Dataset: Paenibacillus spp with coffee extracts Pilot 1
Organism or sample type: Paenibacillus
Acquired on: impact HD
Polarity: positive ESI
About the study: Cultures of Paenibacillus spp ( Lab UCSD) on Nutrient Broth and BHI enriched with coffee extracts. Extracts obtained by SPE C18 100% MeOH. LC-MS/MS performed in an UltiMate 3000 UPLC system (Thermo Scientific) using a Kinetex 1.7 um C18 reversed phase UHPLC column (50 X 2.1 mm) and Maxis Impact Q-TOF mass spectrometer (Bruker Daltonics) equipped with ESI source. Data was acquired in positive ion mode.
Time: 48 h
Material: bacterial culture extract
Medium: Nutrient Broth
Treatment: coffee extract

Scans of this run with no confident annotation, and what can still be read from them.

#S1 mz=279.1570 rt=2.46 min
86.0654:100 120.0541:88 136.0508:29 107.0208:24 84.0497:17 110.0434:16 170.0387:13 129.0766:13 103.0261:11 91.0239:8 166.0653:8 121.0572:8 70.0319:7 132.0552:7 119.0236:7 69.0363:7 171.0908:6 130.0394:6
Low-mass fragments fit 171.0908 C11H11N2+, 132.0552 C7H6N3+, 130.0394 C7H4N3+.

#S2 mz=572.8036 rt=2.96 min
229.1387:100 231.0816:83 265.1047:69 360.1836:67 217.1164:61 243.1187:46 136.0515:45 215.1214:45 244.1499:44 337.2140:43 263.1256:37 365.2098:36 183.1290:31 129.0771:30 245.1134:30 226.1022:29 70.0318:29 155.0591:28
No annotation.

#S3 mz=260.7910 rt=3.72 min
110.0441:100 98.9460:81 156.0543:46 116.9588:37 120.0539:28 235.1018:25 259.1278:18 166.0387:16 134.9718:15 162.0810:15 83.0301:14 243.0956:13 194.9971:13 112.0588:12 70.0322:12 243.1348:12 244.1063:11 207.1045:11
Unknown.

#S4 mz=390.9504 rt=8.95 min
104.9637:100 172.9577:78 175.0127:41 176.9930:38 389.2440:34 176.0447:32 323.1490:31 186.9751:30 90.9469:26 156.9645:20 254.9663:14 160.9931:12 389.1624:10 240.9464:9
Likely inorganic or metal-containing ion. (p = 0.80)
